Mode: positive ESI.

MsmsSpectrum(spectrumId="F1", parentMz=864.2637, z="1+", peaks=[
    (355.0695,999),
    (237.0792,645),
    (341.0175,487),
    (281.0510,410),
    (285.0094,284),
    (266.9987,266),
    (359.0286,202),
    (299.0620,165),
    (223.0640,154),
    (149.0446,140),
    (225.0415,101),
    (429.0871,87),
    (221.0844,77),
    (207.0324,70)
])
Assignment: Small ions: 149.0446 C5H9O5+. No confident formula. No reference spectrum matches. Elutes at 1122 s.

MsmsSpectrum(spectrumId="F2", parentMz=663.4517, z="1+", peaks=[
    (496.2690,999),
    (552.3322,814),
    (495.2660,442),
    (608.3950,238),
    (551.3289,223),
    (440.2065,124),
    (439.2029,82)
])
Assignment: Likely Tris(2,4-di-tert-butylphenyl)phosphate, CC(C)(C)c1ccc(OP(=O)(Oc2ccc(C(C)(C)C)cc2C(C)(C)C)Oc2ccc(C(C)(C)C)cc2C(C)(C)C)c(C(C)(C)C)c1 (C42H63O4P, [M+H]+). Elutes at 1257 s.

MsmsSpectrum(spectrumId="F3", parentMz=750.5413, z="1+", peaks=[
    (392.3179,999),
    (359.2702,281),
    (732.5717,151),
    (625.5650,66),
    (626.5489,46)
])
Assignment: The ion is C43H77NO7P+. A better scan would help confirm this. Elutes at 1239 s.

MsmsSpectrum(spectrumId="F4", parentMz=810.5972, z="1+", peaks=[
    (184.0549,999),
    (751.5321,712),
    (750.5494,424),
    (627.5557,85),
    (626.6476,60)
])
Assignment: Tentative composition C46H85NO8P+. Elutes at 1241 s.

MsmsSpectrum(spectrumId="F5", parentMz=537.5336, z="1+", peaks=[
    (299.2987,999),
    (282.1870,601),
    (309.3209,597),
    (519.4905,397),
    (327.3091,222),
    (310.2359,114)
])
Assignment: Tentative composition C34H69N2O2+. Some main peaks are unassigned, so the spectrum may be mixed. Elutes at 1272 s.

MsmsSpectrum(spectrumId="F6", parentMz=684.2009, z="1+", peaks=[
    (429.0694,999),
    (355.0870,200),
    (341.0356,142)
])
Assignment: Likely siloxane background ion. A better scan would help confirm this. Confidence 0.93. Elutes at 1297 s.

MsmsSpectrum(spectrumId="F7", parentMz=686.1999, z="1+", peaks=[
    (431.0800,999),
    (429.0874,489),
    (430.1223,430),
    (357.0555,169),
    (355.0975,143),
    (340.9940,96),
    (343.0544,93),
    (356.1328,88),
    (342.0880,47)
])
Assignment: Likely siloxane background ion. A better scan would help confirm this. Confidence 0.93. Elutes at 1299 s.

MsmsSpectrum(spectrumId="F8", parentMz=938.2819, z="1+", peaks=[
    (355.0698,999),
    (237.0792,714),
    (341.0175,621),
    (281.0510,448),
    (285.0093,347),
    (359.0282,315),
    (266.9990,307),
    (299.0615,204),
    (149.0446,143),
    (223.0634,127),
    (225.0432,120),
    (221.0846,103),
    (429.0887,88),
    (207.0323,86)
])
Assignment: Small ions: 149.0446 C5H9O5+. No confident formula. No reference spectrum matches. Elutes at 1211 s.

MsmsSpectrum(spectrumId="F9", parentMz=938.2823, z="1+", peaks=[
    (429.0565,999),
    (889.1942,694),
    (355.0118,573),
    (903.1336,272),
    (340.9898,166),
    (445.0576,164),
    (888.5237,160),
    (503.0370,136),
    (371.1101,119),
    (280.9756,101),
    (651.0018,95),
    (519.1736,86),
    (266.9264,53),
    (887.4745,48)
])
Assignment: Likely siloxane background ion. A better scan would help confirm this. Confidence 0.93. Elutes at 1222 s.

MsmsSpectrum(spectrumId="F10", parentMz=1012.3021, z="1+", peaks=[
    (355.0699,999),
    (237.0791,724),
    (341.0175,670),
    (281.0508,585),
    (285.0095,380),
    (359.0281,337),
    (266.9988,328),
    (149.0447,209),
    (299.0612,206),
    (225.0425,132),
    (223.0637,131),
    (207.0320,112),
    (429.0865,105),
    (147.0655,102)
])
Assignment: Small ions: 149.0447 C5H9O5+, 147.0655 C6H11O4+. No confident formula. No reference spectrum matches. Elutes at 1291 s.

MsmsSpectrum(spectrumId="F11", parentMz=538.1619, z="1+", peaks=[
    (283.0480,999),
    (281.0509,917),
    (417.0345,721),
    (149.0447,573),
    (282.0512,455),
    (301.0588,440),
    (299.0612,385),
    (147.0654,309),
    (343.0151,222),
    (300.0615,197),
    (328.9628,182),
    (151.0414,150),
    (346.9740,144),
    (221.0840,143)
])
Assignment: Small ions: 149.0447 C5H9O5+, 147.0654 C6H11O4+. No confident formula. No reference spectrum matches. Elutes at 1118 s.

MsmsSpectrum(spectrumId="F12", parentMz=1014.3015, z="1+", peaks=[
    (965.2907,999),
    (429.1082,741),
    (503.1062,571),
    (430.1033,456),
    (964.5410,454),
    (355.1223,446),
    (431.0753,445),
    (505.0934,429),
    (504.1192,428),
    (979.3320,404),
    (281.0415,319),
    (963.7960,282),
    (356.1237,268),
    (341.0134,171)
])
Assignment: Likely siloxane background ion. A better scan would help confirm this. Confidence 0.93. Elutes at 1283 s.

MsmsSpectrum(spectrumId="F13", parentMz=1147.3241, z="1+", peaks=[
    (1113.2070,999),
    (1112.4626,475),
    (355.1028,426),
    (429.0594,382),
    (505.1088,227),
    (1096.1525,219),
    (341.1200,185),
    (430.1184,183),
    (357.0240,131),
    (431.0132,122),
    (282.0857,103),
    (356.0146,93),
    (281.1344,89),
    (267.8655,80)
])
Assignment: Tentative composition C54H60NaO26+. Elutes at 1278 s.

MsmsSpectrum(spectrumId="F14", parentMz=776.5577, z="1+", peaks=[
    (392.3309,999,"C28H42N+"),
    (385.2961,338,"C25H39NO2+•"),
    (758.5938,162)
])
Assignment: Tentative composition C45H79NO7P+. Likely class: Glycerophospholipids. Confidence 0.86. Elutes at 1285 s.

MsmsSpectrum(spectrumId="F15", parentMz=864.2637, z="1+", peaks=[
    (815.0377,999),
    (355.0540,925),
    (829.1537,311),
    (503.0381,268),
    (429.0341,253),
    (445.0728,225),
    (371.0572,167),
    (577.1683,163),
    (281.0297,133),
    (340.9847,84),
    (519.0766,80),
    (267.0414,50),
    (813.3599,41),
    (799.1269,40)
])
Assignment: Likely siloxane background ion. A better scan would help confirm this. Confidence 0.93. Elutes at 1122 s.

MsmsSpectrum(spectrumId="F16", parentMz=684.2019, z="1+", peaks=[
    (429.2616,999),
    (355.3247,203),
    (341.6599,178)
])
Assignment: Likely siloxane background ion. A better scan would help confirm this. Confidence 0.93. Elutes at 1289 s.

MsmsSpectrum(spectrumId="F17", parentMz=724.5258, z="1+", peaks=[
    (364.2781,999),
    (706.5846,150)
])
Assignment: Tentative composition C41H75NO7P+. A better scan would help confirm this. Elutes at 1197 s.

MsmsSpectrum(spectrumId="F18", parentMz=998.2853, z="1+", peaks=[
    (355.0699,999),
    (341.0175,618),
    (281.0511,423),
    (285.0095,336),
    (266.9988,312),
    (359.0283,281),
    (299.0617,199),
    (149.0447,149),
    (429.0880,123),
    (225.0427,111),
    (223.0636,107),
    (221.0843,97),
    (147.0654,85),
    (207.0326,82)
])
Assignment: Small ions: 149.0447 C5H9O5+, 147.0654 C6H11O4+. No confident formula. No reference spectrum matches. Elutes at 1134 s.

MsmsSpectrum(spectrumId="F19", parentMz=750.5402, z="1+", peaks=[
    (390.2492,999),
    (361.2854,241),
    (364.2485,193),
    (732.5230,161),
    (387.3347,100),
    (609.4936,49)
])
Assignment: Tentative composition C43H77NO7P+. A better scan would help confirm this. Elutes at 1209 s.

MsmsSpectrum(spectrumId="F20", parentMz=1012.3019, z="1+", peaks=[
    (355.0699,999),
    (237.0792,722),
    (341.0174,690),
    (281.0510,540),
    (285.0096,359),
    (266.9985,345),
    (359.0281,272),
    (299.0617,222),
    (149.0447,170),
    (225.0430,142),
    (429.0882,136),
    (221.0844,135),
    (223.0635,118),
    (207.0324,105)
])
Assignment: Small ions: 149.0447 C5H9O5+. No confident formula. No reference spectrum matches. Elutes at 1282 s.

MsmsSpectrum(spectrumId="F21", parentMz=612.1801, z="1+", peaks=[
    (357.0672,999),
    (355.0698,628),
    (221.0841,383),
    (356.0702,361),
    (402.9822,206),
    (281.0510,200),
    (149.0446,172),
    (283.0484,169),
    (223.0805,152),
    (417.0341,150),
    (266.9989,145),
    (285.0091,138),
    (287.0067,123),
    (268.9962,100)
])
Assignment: Small ions: 149.0446 C5H9O5+. No confident formula. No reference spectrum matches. Elutes at 1223 s.

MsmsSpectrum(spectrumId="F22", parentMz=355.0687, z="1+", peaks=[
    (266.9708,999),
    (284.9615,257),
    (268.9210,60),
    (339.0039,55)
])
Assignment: Likely inorganic or metal-containing ion. Confidence 0.65. Elutes at 1217 s.

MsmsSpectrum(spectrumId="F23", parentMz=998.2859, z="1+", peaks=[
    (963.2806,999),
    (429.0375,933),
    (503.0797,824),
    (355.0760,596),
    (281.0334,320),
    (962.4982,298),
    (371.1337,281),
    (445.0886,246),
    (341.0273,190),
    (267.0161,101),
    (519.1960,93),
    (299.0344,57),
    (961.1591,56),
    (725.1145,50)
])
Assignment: Likely siloxane background ion. A better scan would help confirm this. Confidence 0.93. Elutes at 1143 s.

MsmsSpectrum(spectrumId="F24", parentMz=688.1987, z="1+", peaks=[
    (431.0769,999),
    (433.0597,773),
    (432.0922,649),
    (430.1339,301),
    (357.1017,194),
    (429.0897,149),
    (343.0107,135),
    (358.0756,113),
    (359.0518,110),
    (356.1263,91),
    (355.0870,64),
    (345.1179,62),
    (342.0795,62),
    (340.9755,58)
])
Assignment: Candidate ion formulas, none certain: C29H39NO16P+ (score 0.26, explains 93%). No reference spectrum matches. Elutes at 1301 s.

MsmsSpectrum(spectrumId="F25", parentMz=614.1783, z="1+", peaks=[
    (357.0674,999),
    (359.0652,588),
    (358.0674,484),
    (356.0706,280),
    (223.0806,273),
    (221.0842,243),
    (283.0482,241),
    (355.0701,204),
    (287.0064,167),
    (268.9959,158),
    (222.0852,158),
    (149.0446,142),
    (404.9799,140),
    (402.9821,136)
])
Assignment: Small ions: 149.0446 C5H9O5+. No confident formula. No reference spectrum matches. Elutes at 1217 s.

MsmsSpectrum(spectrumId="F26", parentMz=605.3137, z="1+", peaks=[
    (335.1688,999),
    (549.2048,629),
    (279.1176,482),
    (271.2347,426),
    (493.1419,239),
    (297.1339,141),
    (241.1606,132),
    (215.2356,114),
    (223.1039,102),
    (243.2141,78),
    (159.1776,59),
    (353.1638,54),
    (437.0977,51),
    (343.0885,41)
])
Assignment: The ion is C33H51O6P2+. A better scan would help confirm this. Elutes at 1206 s.

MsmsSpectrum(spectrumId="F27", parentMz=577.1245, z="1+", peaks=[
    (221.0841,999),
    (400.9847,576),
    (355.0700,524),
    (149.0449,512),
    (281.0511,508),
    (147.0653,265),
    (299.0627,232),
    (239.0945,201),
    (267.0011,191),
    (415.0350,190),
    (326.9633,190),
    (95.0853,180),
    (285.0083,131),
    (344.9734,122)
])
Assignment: Small ions: 147.0653 C6H11O4+, 95.0853 C7H11+. No confident formula. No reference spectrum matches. Elutes at 1217 s.

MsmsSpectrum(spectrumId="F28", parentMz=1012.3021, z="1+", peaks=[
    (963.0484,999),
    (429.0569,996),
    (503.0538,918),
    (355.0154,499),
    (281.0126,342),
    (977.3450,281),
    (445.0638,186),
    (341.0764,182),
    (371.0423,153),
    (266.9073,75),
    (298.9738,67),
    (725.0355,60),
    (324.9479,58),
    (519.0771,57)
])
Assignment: Likely siloxane background ion. A better scan would help confirm this. Confidence 0.93. Elutes at 1291 s.

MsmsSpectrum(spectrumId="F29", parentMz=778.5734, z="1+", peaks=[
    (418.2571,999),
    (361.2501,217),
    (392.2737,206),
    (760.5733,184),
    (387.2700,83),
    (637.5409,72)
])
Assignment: Tentative composition C45H81NO7P+. A better scan would help confirm this. Elutes at 1302 s.

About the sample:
Source: Homo sapiens
Study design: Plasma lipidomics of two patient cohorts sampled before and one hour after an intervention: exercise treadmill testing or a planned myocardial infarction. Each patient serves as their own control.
Material: plasma
Extract: modified Folch chloroform/methanol
Method: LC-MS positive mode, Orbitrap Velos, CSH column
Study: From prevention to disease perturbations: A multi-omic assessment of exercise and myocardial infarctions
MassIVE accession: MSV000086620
